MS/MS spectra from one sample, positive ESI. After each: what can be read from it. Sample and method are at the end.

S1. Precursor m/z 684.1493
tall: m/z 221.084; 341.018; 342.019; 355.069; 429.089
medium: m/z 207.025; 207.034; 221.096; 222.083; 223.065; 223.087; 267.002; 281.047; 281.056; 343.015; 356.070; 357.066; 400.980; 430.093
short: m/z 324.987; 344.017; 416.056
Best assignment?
Likely siloxane background ion. (p = 0.95). RT = 714 s

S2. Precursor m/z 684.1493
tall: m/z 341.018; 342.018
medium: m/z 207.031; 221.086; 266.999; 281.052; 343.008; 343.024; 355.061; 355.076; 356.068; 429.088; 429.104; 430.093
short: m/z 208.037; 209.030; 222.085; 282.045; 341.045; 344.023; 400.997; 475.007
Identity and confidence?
Likely siloxane background ion. (p = 0.95). RT = 716 s

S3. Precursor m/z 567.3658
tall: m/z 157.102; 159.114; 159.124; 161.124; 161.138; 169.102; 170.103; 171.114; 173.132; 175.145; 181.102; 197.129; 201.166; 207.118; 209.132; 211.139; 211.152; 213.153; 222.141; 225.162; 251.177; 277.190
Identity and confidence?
Tentative composition C33H52NaO6+. (p = 0.54). RT = 624 s.
Annotated peaks: 207.118: C16H15+; 181.102: C14H13+; 173.132: C13H17+; 169.102: C13H13+; 157.102: C12H13+

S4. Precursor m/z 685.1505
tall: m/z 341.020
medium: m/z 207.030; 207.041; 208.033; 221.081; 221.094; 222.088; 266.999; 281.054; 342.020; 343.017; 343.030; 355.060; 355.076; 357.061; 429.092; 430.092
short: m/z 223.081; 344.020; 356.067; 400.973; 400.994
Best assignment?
Likely siloxane background ion. (p = 0.95). RT = 713 s

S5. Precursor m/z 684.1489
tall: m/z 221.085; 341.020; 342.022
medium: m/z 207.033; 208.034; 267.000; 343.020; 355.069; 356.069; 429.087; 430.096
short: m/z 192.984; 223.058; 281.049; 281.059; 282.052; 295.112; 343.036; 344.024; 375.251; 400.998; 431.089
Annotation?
Likely siloxane background ion. (p = 0.95). RT = 710 s

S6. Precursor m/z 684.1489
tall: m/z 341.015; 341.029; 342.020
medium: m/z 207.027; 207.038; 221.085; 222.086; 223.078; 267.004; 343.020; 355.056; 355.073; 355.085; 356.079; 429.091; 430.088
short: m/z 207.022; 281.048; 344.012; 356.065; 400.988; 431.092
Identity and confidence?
Likely siloxane background ion. (p = 0.95). RT = 712 s

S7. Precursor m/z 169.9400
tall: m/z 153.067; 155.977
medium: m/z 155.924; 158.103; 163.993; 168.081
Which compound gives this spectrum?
Likely inorganic or metal-containing ion. A better scan would help confirm this. (p = 0.78). RT = 437 s

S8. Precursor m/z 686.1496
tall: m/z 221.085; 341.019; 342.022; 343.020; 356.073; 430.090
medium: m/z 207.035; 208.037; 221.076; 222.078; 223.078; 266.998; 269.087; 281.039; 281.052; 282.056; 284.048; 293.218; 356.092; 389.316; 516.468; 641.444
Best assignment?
Likely siloxane background ion. A better scan would help confirm this. (p = 0.93). RT = 703 s

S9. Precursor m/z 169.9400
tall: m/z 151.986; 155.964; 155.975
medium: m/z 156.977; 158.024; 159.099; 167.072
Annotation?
Likely inorganic or metal-containing ion. A better scan would help confirm this. (p = 0.77). RT = 443 s

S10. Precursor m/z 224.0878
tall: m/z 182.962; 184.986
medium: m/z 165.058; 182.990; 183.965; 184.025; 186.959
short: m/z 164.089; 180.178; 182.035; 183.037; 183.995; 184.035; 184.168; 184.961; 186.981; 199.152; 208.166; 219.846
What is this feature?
Likely inorganic or metal-containing ion. (p = 0.80). RT = 461 s

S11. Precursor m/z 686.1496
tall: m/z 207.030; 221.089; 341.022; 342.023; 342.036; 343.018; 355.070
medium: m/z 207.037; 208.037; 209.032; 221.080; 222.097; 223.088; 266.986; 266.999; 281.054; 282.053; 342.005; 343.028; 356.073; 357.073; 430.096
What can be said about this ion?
Likely siloxane background ion. A better scan would help confirm this. (p = 0.92). RT = 705 s

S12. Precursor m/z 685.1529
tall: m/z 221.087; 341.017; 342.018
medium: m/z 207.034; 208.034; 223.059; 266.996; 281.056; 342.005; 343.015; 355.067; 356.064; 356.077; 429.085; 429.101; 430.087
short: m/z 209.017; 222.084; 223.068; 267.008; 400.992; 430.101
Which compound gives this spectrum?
Likely siloxane background ion. (p = 0.95). RT = 704 s

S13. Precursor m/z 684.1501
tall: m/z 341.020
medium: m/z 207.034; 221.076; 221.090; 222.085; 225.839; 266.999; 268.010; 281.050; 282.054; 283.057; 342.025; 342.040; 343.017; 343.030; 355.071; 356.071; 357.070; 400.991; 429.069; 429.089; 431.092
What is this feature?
Likely siloxane background ion. (p = 0.95). RT = 702 s

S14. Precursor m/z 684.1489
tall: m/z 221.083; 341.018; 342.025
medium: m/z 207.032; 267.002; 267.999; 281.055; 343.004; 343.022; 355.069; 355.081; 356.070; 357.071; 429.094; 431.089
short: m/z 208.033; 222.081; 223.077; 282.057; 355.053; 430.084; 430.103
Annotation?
Likely siloxane background ion. (p = 0.95). RT = 708 s

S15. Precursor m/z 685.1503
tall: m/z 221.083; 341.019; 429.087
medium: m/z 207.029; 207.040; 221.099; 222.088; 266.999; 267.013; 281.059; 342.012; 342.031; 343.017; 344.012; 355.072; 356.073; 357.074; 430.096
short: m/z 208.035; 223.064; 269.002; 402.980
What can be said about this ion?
Likely siloxane background ion. (p = 0.95). RT = 708 s

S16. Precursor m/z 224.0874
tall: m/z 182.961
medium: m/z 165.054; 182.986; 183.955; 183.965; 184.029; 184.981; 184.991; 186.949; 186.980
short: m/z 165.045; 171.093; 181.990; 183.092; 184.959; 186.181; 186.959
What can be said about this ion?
Likely inorganic or metal-containing ion. (p = 0.80). RT = 446 s

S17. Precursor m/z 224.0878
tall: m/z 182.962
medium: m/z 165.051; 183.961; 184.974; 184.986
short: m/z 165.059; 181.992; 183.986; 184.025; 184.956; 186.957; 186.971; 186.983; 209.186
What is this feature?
Likely inorganic or metal-containing ion. (p = 0.80). RT = 462 s

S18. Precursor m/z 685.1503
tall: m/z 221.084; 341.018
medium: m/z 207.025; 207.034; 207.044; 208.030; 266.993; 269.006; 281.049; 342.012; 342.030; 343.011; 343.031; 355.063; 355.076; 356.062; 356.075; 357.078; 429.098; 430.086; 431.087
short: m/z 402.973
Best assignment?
Likely siloxane background ion. (p = 0.95). RT = 706 s

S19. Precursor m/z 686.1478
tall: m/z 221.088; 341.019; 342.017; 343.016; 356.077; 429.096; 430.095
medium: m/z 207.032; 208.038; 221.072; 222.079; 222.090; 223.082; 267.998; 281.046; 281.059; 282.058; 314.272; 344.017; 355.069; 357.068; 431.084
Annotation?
Likely siloxane background ion. (p = 0.95). RT = 715 s

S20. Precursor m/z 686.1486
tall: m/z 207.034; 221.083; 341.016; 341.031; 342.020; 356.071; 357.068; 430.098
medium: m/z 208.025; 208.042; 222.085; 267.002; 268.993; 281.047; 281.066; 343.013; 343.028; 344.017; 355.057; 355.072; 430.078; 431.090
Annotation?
Likely siloxane background ion. A better scan would help confirm this. (p = 0.93). RT = 713 s

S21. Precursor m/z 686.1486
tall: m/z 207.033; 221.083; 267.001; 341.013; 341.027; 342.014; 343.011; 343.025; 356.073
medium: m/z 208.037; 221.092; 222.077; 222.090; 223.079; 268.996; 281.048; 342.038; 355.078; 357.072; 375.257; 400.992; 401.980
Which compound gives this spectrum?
Likely siloxane background ion. A better scan would help confirm this. (p = 0.93). RT = 711 s

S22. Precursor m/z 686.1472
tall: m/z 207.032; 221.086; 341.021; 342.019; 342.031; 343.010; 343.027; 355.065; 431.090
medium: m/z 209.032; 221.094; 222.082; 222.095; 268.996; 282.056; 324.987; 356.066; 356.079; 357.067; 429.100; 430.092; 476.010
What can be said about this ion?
Likely siloxane background ion. A better scan would help confirm this. (p = 0.93). RT = 707 s

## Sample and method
Species: Zostera marina
Material: leaf
Method: UPLC-QTOF DDA MS/MS, 1 uL injection
Extract: surface-free whole leaf, methanol ASE
Dataset: Zostera 171106 CDWpeak 150-1200mz
Keywords: seagrass
